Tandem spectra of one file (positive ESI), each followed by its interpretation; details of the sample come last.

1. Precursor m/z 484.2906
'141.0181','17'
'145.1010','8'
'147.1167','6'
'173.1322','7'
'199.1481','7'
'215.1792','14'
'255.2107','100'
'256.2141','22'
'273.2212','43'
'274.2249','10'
Likely Androsterone glucuronide, CC12CCC3C(CCC4CC(OC5OC(C(=O)O)C(O)C(O)C5O)CCC43C)C1CCC2=O or a close isomer (C25H38O8, [M+NH4]+). Likely class: Steroids and steroid derivatives. RT 4.8 min.
Assigned peaks: 141.0181 = C6H5O4+ | 145.1010 = C11H13+ | 147.1167 = C11H15+ | 173.1322 = C13H17+ | 199.1481 = C15H19+ | 215.1792 = C16H23+ | 255.2107 = C19H27+ | 273.2212 = C19H29O+
Candidates for C25H38O8 [M+NH4]+, with the chance of each: 75% Androsterone glucuronide, CC12CCC3C(CCC4CC(OC5OC(C(=O)O)C(O)C(O)C5O)CCC43C)C1CCC2=O | 5% 5alpha-dihydrotestosterone 17-O-(beta-glucuronate), CC12CCC(=O)CC1CCC1C2CCC2(C)C(OC3OC(C(=O)O)C(O)C(O)C3O)CCC12 | 20% other

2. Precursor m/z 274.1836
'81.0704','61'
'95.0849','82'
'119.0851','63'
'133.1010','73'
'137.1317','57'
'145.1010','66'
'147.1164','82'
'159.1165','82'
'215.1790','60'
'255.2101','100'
Best ion formula, uncertain: C14H28NO2S+. A better scan would help confirm this. RT 4.8 min.
Assigned peaks: 81.0704 = C6H9+ | 95.0849 = C7H11+ | 119.0851 = C9H11+ | 133.1010 = C10H13+ | 137.1317 = C10H17+ | 145.1010 = C11H13+ | 147.1164 = C11H15+ | 159.1165 = C12H15+

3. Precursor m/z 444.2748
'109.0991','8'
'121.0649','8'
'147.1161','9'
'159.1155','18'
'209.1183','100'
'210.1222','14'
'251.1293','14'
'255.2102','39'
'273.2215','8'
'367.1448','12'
Best ion formula, uncertain: C26H38NO5+. A better scan would help confirm this. RT 4.8 min.
Assigned peaks: 121.0649 = C8H9O+ | 147.1161 = C11H15+ | 159.1155 = C12H15+ | 209.1183 = C15H15N+• | 251.1293 = C17H17NO+• | 255.2102 = C19H27+ | 273.2215 = C19H29O+

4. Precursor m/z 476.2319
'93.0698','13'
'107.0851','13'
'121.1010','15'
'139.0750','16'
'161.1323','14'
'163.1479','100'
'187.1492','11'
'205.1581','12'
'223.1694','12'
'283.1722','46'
Small ions: 163.1479 C12H19+, 161.1323 C12H17+, 121.1010 C9H13+, 107.0851 C8H11+, 93.0698 C7H9+. RT 4.8 min.

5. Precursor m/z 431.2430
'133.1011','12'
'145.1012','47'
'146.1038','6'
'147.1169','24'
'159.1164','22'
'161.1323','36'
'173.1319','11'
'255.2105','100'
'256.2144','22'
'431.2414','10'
Likely Androsterone glucuronide, CC12CCC3C(CCC4CC(OC5OC(C(=O)O)C(O)C(O)C5O)CCC43C)C1CCC2=O or a close isomer (C25H38O8, [M+H-2H2O]+). Likely class: Steroids and steroid derivatives. RT 4.9 min.
Assigned peaks: 133.1011 = C10H13+ | 145.1012 = C11H13+ | 147.1169 = C11H15+ | 159.1164 = C12H15+ | 161.1323 = C12H17+ | 173.1319 = C13H17+ | 255.2105 = C19H27+ | 431.2414 = C25H35O6+ (precursor)
Candidates for C25H38O8 [M+H-2H2O]+, with the chance of each: 82% Androsterone glucuronide, CC12CCC3C(CCC4CC(OC5OC(C(=O)O)C(O)C(O)C5O)CCC43C)C1CCC2=O | 6% 5alpha-dihydrotestosterone 17-O-(beta-glucuronate), CC12CCC(=O)CC1CCC1C2CCC2(C)C(OC3OC(C(=O)O)C(O)C(O)C3O)CCC12 | 12% other

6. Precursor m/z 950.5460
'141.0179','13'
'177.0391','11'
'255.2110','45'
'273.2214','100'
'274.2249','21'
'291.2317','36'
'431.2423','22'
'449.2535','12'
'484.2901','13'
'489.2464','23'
Likely Androsterone glucuronide, CC12CCC3C(CCC4CC(OC5OC(C(=O)O)C(O)C(O)C5O)CCC43C)C1CCC2=O or a close isomer (C25H38O8, [2M+NH4]+). Likely class: Steroids and steroid derivatives. Another ion of the same compound would help confirm this. RT 4.9 min.
Assigned peaks: 141.0179 = C6H5O4+ | 177.0391 = C6H9O6+ | 255.2110 = C19H27+ | 273.2214 = C19H29O+ | 291.2317 = C19H31O2+ | 431.2423 = C25H35O6+ | 449.2535 = C25H37O7+ | 484.2901 = C25H42NO8+ | 489.2464 = C27H37O8+

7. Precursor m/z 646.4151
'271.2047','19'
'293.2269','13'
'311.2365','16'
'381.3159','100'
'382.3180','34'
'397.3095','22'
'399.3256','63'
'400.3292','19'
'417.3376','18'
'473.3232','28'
Best ion formula, uncertain: C33H60NO11+. RT 4.9 min.

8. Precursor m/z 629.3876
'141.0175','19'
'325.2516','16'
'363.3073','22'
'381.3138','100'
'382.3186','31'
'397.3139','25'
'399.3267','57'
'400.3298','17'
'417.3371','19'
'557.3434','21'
Ion C33H57O11+, likely [M+H]+ of C33H56O11; structure open. RT 5.0 min.

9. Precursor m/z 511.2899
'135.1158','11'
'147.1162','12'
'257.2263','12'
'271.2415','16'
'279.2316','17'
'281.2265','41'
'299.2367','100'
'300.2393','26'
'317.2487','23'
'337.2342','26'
[M+H]+ of C27H42O9; a weak lead is 17alpha-hydroxypregnanolone glucuronide, CC(=O)C1(O)CCC2C3CCC4CC(OC5OC(C(=O)O)C(O)C(O)C5O)CCC4(C)C3CCC21C or something close to it. Likely class: Steroids and steroid derivatives. RT 5.0 min.
Assigned peaks: 135.1158 = C10H15+ | 147.1162 = C11H15+ | 257.2263 = C19H29+ | 271.2415 = C20H31+ | 279.2316 = C18H31O2+ | 281.2265 = C21H29+ | 299.2367 = C21H31O+
Candidates for C27H42O9 [M+H]+, with the chance of each: 41% 17alpha-hydroxypregnanolone glucuronide, CC(=O)C1(O)CCC2C3CCC4CC(OC5OC(C(=O)O)C(O)C(O)C5O)CCC4(C)C3CCC21C | 6% CC12CCC(O)CC1CCC1C2CCC2(C)C(C(=O)COC3OC(C(=O)O)C(O)C(O)C3O)CCC12 | 53% other

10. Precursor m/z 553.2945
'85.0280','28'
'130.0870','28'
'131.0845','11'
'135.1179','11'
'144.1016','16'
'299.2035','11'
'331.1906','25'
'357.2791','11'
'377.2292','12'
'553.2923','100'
Small ions: 131.0845 C10H11+, 85.0280 C4H5O2+. RT 5.0 min.

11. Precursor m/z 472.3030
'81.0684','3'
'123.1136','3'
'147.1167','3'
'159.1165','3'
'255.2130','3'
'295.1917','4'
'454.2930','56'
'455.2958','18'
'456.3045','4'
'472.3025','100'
Best ion formula, uncertain: C26H43NNaO5+. A better scan would help confirm this. RT 5.0 min.
Assigned peaks: 147.1167 = C11H15+ | 159.1165 = C12H15+ | 454.2930 = C26H41NNaO4+ | 472.3025 = C26H43NNaO5+ (precursor)

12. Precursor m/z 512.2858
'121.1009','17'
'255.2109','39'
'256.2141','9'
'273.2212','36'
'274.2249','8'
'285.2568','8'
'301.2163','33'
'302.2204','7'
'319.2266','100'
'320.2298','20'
Ion C26H42NO9+, likely [M+NH4]+ of C26H38O9; structure open. RT 5.1 min.
Assigned peaks: 121.1009 = C9H13+ | 255.2109 = C19H27+ | 273.2212 = C19H29O+ | 285.2568 = C21H33+ | 301.2163 = C20H29O2+ | 319.2266 = C20H31O3+

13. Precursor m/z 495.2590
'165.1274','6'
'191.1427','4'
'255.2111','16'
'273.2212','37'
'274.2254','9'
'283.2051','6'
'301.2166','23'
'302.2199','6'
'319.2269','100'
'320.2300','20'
Best ion formula, uncertain: C26H39O9+. RT 5.1 min.
Assigned peaks: 165.1274 = C11H17O+ | 255.2111 = C19H27+ | 273.2212 = C19H29O+ | 283.2051 = C20H27O+ | 301.2166 = C20H29O2+ | 319.2269 = C20H31O3+
Candidates for C26H38O9 [M+H]+, with the chance of each: 11% CC12CCC3C(CCC4C(C)(C(=O)OC5OC(C(=O)O)C(O)C(O)C5O)CCCC34C)(CC1=O)C2 (in silico) | 89% other

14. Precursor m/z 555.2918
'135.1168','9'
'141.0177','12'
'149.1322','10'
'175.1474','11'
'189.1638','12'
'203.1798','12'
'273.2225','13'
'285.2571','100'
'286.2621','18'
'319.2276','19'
Small ions: 149.1322 C11H17+, 135.1168 C10H15+. RT 5.1 min.

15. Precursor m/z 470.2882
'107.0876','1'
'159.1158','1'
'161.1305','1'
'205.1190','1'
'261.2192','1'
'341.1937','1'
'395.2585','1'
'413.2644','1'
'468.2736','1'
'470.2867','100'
Best ion formula, uncertain: C26H41NNaO5+. A better scan would help confirm this. RT 5.1 min.
Assigned peaks: 159.1158 = C12H15+ | 205.1190 = C11H18NaO2+ | 341.1937 = C19H28NNaO3+• | 395.2585 = C26H35O3+ | 413.2644 = C24H38NaO4+ | 470.2867 = C26H41NNaO5+ (precursor)

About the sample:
Sample origin: Homo sapiens
Mass spectrometer: maXis
Material: urine
Treatment: before probiotic supplement
Method: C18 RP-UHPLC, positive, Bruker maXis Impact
Clinical group: pregnant
Data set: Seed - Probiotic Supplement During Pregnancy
